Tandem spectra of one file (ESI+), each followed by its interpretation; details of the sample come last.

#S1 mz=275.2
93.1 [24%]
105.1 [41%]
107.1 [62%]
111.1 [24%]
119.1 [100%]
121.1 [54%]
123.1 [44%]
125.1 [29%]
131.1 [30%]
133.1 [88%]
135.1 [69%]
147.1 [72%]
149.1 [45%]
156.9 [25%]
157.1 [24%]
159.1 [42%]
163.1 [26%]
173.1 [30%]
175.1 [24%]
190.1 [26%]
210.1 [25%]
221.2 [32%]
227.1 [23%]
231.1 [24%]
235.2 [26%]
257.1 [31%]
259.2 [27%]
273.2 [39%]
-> Tentative composition C18H27O2+. A better scan would help confirm this. (p = 0.85). RT = 5.4 min

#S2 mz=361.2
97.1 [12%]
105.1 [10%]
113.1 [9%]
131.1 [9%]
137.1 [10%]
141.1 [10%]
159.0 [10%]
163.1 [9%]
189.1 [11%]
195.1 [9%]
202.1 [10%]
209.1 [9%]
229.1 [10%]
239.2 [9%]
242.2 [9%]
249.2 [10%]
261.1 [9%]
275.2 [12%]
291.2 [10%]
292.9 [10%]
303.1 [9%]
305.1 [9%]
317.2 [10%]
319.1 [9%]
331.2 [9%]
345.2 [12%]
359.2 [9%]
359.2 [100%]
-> Tentative composition C22H33O4+. A better scan would help confirm this. RT = 5.6 min

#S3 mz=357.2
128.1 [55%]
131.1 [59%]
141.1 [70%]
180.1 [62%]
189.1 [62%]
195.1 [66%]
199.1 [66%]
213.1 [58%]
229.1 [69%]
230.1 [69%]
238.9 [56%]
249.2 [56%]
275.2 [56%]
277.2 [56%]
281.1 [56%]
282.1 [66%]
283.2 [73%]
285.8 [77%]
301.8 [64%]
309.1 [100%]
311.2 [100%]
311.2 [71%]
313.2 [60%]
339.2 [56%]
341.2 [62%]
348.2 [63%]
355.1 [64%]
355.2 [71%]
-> Tentative composition C20H30NaO4+. A better scan would help confirm this. RT = 5.6 min

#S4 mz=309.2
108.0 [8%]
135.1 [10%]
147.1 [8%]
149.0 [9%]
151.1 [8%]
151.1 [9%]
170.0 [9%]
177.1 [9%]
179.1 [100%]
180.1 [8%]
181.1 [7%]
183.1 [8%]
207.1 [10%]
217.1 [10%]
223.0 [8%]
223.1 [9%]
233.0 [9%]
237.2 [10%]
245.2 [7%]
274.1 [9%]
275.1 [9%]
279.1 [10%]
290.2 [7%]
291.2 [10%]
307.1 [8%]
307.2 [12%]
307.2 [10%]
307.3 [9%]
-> Tentative composition C16H30NaO4+. A better scan would help confirm this. (p = 0.73). RT = 5.9 min

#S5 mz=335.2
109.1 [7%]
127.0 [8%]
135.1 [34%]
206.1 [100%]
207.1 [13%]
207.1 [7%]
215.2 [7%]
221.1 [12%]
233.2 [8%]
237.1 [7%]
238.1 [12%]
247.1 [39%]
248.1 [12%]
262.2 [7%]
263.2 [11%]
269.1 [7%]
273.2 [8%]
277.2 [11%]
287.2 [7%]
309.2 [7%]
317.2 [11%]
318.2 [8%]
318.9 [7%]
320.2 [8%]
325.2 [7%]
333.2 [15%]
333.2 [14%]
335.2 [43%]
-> Tentative composition C18H32NaO4+. A better scan would help confirm this. (p = 0.71). RT = 6.1 min

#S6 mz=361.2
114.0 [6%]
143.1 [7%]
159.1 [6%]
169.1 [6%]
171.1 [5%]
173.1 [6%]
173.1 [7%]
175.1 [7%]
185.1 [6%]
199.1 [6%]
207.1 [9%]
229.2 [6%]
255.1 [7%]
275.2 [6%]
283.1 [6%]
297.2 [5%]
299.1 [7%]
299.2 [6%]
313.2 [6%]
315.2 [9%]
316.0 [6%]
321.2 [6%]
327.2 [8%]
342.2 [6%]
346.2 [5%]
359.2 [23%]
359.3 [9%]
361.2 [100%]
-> Tentative composition C22H33O4+. A better scan would help confirm this. RT = 6.1 min

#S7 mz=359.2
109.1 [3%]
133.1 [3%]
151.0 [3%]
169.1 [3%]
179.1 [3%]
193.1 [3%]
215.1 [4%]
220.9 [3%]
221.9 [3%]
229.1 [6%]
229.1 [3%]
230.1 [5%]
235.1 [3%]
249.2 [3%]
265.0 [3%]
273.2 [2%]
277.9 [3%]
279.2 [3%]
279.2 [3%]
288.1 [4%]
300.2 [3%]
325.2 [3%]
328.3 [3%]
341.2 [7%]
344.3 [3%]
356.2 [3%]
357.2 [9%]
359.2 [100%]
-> Tentative composition C20H32NaO4+. A better scan would help confirm this. RT = 6.8 min

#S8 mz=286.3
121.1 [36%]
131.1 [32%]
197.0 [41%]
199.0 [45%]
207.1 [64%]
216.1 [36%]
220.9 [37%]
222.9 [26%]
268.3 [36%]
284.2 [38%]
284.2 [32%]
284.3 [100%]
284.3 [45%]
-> Ion formula C18H40NO+; adduct and structure open. A better scan would help confirm this. RT = 7.1 min

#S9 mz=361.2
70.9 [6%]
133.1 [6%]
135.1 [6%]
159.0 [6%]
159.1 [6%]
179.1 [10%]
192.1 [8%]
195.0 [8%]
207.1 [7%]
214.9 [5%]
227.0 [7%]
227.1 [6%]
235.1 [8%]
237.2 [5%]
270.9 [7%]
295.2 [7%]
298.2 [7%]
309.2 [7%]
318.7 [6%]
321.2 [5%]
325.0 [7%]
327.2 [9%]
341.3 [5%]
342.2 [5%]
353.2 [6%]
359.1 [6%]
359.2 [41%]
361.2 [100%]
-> Tentative composition C20H34NaO4+. A better scan would help confirm this. RT = 7.5 min

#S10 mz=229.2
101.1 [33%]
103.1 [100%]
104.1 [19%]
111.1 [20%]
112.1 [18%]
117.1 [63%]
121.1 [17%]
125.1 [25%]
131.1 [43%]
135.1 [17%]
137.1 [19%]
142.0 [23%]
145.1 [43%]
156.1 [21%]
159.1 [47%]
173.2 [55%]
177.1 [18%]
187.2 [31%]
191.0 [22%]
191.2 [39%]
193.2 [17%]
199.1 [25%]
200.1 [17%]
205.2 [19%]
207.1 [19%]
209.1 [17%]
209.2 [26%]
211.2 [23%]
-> Tentative composition C14H29O2+. A better scan would help confirm this. RT = 7.8 min

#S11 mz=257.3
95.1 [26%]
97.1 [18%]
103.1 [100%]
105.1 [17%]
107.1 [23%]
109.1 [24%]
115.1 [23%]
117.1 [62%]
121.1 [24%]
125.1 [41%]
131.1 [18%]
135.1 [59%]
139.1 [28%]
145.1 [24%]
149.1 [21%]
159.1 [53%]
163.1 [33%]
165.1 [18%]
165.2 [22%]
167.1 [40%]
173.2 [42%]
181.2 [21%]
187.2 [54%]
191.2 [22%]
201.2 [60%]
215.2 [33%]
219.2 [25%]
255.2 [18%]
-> Tentative composition C16H33O2+. RT = 8.9 min

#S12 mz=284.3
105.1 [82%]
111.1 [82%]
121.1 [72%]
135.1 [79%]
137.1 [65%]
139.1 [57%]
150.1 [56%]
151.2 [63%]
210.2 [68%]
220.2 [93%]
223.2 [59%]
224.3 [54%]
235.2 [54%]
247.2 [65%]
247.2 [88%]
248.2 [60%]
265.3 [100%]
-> Tentative composition C18H38NO+. A better scan would help confirm this. RT = 9.1 min

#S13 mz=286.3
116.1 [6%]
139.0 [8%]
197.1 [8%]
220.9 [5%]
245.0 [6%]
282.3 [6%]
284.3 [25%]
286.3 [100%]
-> Tentative composition C18H40NO+. A better scan would help confirm this. RT = 9.2 min

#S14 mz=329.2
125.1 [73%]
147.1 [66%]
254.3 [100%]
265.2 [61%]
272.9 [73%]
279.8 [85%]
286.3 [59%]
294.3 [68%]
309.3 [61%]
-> Tentative composition C20H34NaO2+. Another ion of the same compound would help confirm this. RT = 9.7 min

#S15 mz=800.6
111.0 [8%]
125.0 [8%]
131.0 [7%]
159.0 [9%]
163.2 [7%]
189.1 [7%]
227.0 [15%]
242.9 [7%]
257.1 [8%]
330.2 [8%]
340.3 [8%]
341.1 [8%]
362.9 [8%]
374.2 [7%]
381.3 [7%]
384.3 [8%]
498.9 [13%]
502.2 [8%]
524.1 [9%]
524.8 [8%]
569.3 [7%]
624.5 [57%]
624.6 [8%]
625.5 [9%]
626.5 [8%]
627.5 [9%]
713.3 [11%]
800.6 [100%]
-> Tentative composition C43H78NO12+. Another ion of the same compound would help confirm this. (p = 0.59). RT = 9.7 min

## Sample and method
Organism: Cyanobacteria
MS platform: maXis
Preparation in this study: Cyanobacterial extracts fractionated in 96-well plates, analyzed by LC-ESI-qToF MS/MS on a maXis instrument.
Method: LC-ESI-qToF MS/MS, maXis
Title: Cyanobacteria
Repository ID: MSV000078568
